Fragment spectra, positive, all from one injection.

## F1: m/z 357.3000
83.0864 32 [C6H11+]
95.0857 33 [C7H11+]
97.1022 28
109.1003 23 [C8H13+]
121.1001 17
123.1169 16 [C9H15+]
135.1174 55 [C10H15+]
247.2427 46 [C18H31+]
265.2523 100 [C18H33O+ (loss of C3H8O3)]
266.2538 33
283.2577 15
339.2884 64 [C21H39O3+ (loss of H2O)]
340.2939 17
357.3016 24 [C21H41O4+ (precursor)]
ID: Tentatively the lipid MG 18:1 (C21H40O4, [M+H]+). This scan alone may not settle the call. (p = 0.54). Eluted at 7.3 min.

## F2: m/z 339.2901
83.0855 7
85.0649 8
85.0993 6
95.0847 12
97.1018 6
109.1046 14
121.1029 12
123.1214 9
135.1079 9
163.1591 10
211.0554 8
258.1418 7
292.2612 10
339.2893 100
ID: Tentative composition C21H39O3+. Eluted at 7.2 min.

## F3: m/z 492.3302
81.0686 4
89.0613 17
133.0851 7
143.1016 3
171.1386 14 [C10H19O2+]
172.1458 3
177.1141 8
210.1180 3
239.2381 6 [C16H31O+]
283.2644 100 [C18H35O2+]
284.2681 9
285.2675 8
435.3086 4
490.3907 6
ID: Tentative composition C28H46NO6+. This scan alone may not settle the call. (p = 0.72). Eluted at 7.3 min.

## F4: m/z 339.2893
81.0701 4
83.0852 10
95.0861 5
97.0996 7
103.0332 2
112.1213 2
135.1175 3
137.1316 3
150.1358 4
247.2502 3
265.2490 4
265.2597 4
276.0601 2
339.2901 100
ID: Ion formula C21H39O3+; adduct and structure open. Eluted at 7.3 min.

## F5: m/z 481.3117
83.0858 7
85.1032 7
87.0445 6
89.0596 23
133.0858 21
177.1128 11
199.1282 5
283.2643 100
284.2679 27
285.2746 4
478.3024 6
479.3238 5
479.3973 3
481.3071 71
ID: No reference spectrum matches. Formula: undetermined. Small ions: 89.0596 C4H9O2+, 87.0445 C4H7O2+, 83.0858 C6H11+. Eluted at 7.4 min.

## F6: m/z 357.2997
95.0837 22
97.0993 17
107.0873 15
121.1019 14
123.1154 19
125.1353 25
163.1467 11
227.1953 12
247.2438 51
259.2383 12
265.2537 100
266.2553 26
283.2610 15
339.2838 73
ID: Ion formula C21H41O4+; adduct and structure open. This scan alone may not settle the call. Eluted at 7.2 min.

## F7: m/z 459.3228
84.0905 4
87.0466 5
89.0598 41
95.0864 8 [C7H11+]
132.0860 3
133.0858 33
177.1119 8
179.1149 3
283.2624 100 [C18H35O2+]
284.2647 33
310.3053 5
364.6833 4
441.3258 4
457.3492 54
ID: Tentative composition C27H43N2O4+. This scan alone may not settle the call. (p = 0.71). Eluted at 7.4 min.

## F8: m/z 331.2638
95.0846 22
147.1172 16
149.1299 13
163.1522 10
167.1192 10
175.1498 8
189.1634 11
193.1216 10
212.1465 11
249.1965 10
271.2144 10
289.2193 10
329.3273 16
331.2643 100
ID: Ion formula C22H35O2+; adduct and structure open. Eluted at 7.4 min.

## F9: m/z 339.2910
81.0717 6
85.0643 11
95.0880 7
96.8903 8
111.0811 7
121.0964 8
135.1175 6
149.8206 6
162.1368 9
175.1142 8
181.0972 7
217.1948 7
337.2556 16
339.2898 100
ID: Tentative composition C21H39O3+. This scan alone may not settle the call. Eluted at 7.2 min.

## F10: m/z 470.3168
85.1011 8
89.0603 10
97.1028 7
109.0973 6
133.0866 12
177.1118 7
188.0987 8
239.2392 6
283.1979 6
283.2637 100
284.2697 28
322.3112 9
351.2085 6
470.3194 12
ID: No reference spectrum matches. Formula: undetermined. Small ions: 89.0603 C4H9O2+, 85.1011 C6H13+. Eluted at 7.4 min.

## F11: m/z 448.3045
81.0715 7
98.9896 9
109.1041 16
133.0834 24
136.0765 8 [C8H10NO+]
171.1381 8 [C10H19O2+]
183.1751 17 [C12H23O+]
196.1373 8
228.7851 8
239.2424 10
265.1703 9
283.2645 100 [C18H35O2+]
284.2662 19
445.3068 7
ID: Tentative composition C26H42NO5+. This scan alone may not settle the call. (p = 0.80). Eluted at 7.4 min.

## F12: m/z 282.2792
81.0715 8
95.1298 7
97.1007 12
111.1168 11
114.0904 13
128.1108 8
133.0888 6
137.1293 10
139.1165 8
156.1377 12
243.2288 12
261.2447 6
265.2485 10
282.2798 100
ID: Tentative composition C18H36NO+. Eluted at 7.2 min.

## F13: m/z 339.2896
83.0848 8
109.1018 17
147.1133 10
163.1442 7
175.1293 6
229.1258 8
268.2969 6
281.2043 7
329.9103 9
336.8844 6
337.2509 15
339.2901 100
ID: Ion C21H39O3+, likely [M+H]+ of C21H38O3; structure open. Eluted at 7.2 min.

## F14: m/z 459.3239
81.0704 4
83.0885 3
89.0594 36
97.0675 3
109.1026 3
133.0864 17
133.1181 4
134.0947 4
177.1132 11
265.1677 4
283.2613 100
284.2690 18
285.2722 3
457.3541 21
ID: Tentative composition C27H43N2O4+. This scan alone may not settle the call. Eluted at 7.4 min.

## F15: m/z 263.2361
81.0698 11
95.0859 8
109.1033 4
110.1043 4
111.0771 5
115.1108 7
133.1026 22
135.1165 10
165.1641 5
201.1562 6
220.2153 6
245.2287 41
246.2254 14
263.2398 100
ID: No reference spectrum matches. Formula: undetermined. Small ions: 165.1641 C12H21+, 135.1165 C10H15+, 95.0859 C7H11+, 81.0698 C6H9+. Eluted at 7.3 min.

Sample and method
Source: Homo sapiens
Acquired on: maXis
Study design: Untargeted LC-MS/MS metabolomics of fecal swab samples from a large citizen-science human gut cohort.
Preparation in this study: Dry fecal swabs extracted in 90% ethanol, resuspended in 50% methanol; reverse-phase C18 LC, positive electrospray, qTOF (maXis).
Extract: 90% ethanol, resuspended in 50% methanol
Material: feces
Clinical group: healthy
Data set: AmericanGut3K dataset
Accession: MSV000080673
